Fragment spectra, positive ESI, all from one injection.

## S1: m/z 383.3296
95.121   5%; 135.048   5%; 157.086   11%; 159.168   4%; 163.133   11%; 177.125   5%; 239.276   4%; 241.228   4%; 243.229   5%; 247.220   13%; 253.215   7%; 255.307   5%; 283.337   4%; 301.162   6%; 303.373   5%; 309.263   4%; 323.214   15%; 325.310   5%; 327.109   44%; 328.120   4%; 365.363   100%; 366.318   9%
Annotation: By mass alone: 163.133 C8H19O3+, 157.086 C8H13O3+. Retention 68.5 min.

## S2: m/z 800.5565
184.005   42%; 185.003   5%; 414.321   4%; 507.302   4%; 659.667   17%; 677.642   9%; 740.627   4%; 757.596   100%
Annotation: Ion formula probably C45H80NNaO7P+. A better scan would help confirm this. Much of the strong signal is not assigned to this ion. Retention 59.4 min.

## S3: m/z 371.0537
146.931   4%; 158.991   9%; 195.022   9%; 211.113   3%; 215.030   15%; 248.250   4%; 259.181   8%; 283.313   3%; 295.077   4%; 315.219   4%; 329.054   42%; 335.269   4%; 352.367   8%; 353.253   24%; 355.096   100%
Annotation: Likely metal adduct ion. A better scan would help confirm this. (p = 0.73). Retention 15.3 min.

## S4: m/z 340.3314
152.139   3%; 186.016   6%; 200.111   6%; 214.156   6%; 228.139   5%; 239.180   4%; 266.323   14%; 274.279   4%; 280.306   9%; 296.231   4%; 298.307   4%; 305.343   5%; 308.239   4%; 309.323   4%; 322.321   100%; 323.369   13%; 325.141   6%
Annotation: Formula candidates: C20H42N3O+ 0.43. Retention 25.4 min.

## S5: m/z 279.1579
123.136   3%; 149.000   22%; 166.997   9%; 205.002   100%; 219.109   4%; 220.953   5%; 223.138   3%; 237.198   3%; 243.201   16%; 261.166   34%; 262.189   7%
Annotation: Composition C16H23O4+; not identified further. A better scan would help confirm this. Much of the strong signal is not assigned to this ion. Retention 45.2 min.

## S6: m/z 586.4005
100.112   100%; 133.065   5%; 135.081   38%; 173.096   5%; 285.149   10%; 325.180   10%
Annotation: Formula candidates: C35H57NO4P+ 0.23. By mass alone: 135.081 C9H11O+, 100.112 C6H14N+. Retention 12.7 min.

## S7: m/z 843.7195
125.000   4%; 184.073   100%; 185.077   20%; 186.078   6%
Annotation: Likely the lipid SM 44:2;O2 (C49H97N2O6P, [M+H]+). The selected precursor is its M+2 isotope peak. (p = 0.78). Retention 63.5 min.

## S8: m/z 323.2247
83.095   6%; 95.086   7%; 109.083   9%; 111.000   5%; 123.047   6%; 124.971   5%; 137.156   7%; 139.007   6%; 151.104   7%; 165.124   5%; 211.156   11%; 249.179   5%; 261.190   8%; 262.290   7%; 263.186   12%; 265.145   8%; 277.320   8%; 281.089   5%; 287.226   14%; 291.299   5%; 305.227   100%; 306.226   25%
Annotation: By mass alone: 95.086 C7H11+. Retention 31.4 min.

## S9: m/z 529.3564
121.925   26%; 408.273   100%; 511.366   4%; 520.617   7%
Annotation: Formula candidates: C25H53O11+ 0.15. Retention 22.0 min.

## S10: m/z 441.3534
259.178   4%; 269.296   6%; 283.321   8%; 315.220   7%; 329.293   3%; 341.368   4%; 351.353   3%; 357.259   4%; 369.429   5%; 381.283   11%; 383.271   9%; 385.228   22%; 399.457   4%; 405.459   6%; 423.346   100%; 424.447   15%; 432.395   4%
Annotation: Precursor loses H2O to 423.346. Retention 32.9 min.

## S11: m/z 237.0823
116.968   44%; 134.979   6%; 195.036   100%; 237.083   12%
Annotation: Probably not a sample metabolite as such: calcium adduct ion, CaC8H21O3S+. (p = 0.93). Retention 51.0 min.

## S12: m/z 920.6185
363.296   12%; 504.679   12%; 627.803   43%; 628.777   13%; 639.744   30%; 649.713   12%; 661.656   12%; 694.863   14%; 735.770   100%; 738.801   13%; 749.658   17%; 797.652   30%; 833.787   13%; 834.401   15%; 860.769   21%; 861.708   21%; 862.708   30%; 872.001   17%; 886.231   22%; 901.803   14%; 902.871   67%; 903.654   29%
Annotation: Ion formula probably C48H91NO13P+. Much of the strong signal is not assigned to this ion. Retention 53.7 min.

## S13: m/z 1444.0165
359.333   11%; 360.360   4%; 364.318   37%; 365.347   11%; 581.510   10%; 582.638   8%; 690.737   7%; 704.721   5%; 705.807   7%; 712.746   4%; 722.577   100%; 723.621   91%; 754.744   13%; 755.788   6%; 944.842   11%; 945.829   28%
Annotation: Ion formula probably C82H145N2O14P2+. Another ion of the same compound would help confirm this. Much of the strong signal is not assigned to this ion. Retention 53.4 min.

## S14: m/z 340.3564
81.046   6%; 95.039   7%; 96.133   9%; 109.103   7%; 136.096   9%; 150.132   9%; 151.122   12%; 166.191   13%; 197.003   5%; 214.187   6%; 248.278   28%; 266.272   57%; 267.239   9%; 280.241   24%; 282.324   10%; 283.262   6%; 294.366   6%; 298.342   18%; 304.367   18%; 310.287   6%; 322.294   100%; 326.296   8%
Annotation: Ion formula probably C22H46NO+. A better scan would help confirm this. Much of the strong signal is not assigned to this ion. Retention 44.8 min.

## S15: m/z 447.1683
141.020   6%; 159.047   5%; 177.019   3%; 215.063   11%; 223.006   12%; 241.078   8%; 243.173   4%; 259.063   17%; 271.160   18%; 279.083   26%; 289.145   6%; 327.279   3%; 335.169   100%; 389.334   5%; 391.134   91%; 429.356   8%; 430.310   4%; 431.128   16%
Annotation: Formula candidates: C21H27N4O5S+ 0.23. Retention 16.8 min.

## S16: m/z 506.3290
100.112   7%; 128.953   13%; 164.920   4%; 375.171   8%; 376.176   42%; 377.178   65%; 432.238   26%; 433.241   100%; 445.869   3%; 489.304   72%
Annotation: Precursor loses NH3 to 489.304. By mass alone: 100.112 C6H14N+. Retention 12.5 min.

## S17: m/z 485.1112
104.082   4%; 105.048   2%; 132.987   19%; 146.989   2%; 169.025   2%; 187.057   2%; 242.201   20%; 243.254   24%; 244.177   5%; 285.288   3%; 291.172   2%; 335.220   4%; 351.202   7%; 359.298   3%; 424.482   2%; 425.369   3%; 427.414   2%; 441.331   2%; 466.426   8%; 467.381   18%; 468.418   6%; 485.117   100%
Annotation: By mass alone: 169.025 C6H5N2O4+, 104.082 C3H10N3O+. Retention 20.6 min.

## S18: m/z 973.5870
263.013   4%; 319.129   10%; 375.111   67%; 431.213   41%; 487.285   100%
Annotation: C58H87O8P2+; most likely C29H43O4P as [2M+H]+. No structure assigned. Another ion of the same compound would help confirm this. (p = 0.76). Retention 12.8 min.
Annotated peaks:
- 375.111 C16H25O6P2+

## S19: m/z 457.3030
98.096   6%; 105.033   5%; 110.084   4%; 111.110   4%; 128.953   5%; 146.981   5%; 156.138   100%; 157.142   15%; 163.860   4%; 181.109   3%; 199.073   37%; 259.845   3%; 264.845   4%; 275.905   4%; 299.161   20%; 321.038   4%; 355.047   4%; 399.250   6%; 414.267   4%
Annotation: By mass alone: 156.138 C9H18NO+, 98.096 C6H12N+. Retention 14.1 min.

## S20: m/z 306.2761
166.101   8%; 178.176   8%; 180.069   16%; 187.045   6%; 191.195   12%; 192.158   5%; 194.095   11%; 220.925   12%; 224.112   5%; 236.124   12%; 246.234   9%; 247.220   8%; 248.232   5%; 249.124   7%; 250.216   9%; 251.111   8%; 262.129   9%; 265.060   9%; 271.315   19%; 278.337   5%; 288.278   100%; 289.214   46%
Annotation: Ion formula probably C18H37NNaO+. Another ion of the same compound would help confirm this. Much of the strong signal is not assigned to this ion. Retention 18.0 min.

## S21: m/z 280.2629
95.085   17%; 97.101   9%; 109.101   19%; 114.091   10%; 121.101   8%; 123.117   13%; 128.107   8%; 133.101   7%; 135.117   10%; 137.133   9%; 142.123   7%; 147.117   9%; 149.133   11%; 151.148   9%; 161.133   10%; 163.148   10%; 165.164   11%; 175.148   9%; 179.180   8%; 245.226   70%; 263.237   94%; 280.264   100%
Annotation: C18H34NO+; most likely C18H33NO as [M+H]+. No structure assigned. (p = 0.88). Retention 30.7 min.
Annotated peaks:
- 95.085 C7H11+
- 97.101 C7H13+
- 109.101 C8H13+
- 114.091 C6H12NO+
- 121.101 C9H13+
- 123.117 C9H15+
- 128.107 C7H14NO+
- 133.101 C10H13+
- 135.117 C10H15+
- 137.133 C10H17+
- 142.123 C8H16NO+
- 147.117 C11H15+
- 149.133 C11H17+
- 151.148 C11H19+
- 163.148 C12H19+
- 165.164 C12H21+
- 179.180 C13H23+
- 245.226 C18H29+
- 263.237 C18H31O+
- 280.264 C18H34NO+ precursor

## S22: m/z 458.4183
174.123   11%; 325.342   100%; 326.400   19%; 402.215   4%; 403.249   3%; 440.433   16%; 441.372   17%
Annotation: Composition C27H56NO4+; not identified further. A better scan would help confirm this. Much of the strong signal is not assigned to this ion. Retention 40.8 min.

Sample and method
Organism or sample type: Homo sapiens
MS platform: LTQ Orbitrap Velos
Preparation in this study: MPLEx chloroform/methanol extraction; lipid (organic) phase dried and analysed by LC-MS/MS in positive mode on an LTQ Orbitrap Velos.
This injection: treatment: MERS-CoV expressing RFP infection; material: Calu-3 2B4 cells; time: 12 hours; method: lipidomics, positive mode
Project: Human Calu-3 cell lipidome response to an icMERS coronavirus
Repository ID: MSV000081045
